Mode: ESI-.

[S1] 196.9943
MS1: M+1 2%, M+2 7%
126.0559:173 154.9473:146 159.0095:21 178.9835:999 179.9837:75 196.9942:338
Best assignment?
Mass differences fit H2O to 178.9835, C3H6 to 154.9473. Candidate ion formulas, none certain: C5H9O4S2- (score 0.24, explains 0%). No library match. RT 9.2 min. CE 30.

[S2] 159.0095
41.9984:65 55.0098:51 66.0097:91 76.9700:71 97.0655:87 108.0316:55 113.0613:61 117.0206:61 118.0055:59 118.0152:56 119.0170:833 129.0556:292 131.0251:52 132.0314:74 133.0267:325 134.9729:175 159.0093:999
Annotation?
Formula: undetermined. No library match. The spectrum may be mixed. RT 9.2 min. CE 30.

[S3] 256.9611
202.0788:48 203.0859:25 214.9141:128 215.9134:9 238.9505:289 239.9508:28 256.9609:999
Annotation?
Reads as inorganic or metal-containing ion. (p = 0.80). RT 8.5 min. CE 30.

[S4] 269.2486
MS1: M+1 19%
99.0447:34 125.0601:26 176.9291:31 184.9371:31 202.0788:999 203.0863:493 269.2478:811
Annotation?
Ion formula probably C17H33O2-. Much of the strong signal is not assigned to this ion. RT 9.1 min. CE 30.

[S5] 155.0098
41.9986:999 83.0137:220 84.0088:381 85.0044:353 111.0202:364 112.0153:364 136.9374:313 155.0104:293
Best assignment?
Mass differences fit CO2 to 111.0202. Small ions: 111.0202 C4H3N2O2-, 84.0088 C3H2NO2-, 83.0137 C4H3O2-. Formula: undetermined. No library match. The spectrum may be mixed. RT 9.2 min. CE 30.

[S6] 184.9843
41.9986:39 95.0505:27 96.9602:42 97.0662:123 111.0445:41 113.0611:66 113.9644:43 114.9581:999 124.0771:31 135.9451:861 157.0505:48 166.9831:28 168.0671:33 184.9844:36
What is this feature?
Formula: undetermined. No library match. The spectrum may be mixed. RT 9.2 min. CE 30.

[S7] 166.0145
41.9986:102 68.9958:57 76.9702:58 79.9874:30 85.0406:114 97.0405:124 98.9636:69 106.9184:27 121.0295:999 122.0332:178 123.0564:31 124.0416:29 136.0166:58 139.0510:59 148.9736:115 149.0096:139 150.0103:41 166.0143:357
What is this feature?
Formula: undetermined. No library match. The spectrum may be mixed. RT 9.2 min. CE 30.

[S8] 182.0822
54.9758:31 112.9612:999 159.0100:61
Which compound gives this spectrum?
Ion formula probably C9H12NO3-. This ion alone may not settle the call. Much of the strong signal is not assigned to this ion. The spectrum may be mixed. RT 8.8 min. CE 30.

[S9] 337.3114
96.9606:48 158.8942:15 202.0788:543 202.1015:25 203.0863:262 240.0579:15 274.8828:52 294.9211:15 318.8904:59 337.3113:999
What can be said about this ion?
Ion formula C22H41O2-; adduct and structure open. The spectrum may be mixed. RT 9.2 min. CE 30.

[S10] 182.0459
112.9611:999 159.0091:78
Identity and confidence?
Ion formula probably C8H8NO4-. This ion alone may not settle the call. Much of the strong signal is not assigned to this ion. The spectrum may be mixed. RT 8.9 min. CE 30.

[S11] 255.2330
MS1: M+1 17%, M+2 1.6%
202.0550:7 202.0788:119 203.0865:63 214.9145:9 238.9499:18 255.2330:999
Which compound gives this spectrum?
Likely formula C16H32O2 ([M-H]-, ion C16H31O2-). RT 9.1 min. CE 30.

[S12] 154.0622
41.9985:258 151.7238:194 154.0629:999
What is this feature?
Ion formula C6H8N3O2-; adduct and structure open. A better scan would help confirm this. (p = 0.98) The spectrum may be mixed. RT 8.7 min. CE 30.
Peak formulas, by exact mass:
- 41.9985 CNO-
- 154.0629 C6H8N3O2- precursor

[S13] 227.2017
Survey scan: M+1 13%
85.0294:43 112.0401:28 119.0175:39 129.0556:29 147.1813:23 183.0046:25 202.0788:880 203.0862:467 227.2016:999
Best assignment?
Ion formula probably C14H27O2-. Much of the strong signal is not assigned to this ion. RT 9.0 min. CE 30.

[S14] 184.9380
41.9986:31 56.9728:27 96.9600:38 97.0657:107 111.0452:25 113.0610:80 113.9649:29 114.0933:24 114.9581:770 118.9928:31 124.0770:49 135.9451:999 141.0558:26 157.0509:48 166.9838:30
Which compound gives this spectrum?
Formula: undetermined. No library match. The spectrum may be mixed. RT 9.3 min. CE 30.

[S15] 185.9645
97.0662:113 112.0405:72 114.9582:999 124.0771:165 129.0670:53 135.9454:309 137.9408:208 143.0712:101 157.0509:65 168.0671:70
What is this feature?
Formula: undetermined. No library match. RT 9.1 min. CE 30.

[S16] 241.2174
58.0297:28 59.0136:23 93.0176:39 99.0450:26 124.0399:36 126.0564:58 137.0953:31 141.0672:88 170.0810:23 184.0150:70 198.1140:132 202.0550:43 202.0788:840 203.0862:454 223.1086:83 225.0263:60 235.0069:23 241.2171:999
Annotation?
Ion formula probably C15H29O2-. Much of the strong signal is not assigned to this ion. The spectrum may be mixed. RT 9.1 min. CE 30.

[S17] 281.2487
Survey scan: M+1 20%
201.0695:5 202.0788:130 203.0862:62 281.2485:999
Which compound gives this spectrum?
Ion formula C18H33O2-; adduct and structure open. RT 9.1 min. CE 30.

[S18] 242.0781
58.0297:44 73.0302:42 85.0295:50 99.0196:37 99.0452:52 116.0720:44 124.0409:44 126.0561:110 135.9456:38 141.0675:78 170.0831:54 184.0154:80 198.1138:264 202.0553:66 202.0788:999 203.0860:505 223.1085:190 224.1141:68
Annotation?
Small ions: 126.0561 C6H8NO2-, 99.0452 C5H7O2-. Formula: undetermined. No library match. The spectrum may be mixed. RT 9.2 min. CE 30.

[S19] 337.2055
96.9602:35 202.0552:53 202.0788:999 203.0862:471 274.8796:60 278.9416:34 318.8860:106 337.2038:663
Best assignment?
Probably not a sample metabolite as such: calcium adduct ion, CaC18H33O3-. (p = 0.63) The spectrum may be mixed. RT 9.1 min. CE 30.

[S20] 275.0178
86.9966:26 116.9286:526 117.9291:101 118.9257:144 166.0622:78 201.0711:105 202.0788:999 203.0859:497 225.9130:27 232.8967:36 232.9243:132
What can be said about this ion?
Ion formula C6H12O10P-; adduct and structure open. Much of the strong signal is not assigned to this ion. The spectrum may be mixed. RT 8.5 min. CE 30.

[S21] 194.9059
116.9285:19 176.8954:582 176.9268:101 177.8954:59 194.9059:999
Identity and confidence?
Reads as inorganic or metal-containing ion. (p = 0.80). RT 8.5 min. CE 30.

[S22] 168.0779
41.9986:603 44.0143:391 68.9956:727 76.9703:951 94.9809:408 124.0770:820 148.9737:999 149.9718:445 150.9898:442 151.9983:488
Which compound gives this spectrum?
Ion formula C7H10N3O2-; adduct and structure open. A better scan would help confirm this. The spectrum may be mixed. RT 9.2 min. CE 30.

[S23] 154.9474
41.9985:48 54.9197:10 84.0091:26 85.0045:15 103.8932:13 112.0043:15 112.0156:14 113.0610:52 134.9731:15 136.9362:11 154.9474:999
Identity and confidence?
Mass differences fit H2O to 136.9362. Formula: undetermined. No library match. RT 9.2 min. CE 30.

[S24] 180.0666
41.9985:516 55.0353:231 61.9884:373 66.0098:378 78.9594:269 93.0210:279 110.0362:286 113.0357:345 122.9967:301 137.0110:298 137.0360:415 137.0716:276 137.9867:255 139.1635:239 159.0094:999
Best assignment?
Small ions: 113.0357 C4H5N2O2-, 110.0362 C4H4N3O-. Formula: undetermined. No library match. The spectrum may be mixed. RT 9.4 min. CE 30.

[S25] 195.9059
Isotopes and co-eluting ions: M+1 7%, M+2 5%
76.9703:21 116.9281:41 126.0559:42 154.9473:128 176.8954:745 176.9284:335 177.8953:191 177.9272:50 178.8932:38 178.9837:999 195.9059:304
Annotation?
Reads as inorganic or metal-containing ion. (p = 0.80). RT 8.6 min. CE 30.

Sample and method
MS platform: Thermo Orbitrap Exploris 120
Preparation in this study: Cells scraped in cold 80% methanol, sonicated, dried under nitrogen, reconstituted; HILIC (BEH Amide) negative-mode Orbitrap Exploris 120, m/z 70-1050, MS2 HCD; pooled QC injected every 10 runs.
Run type: pooled QC
Sample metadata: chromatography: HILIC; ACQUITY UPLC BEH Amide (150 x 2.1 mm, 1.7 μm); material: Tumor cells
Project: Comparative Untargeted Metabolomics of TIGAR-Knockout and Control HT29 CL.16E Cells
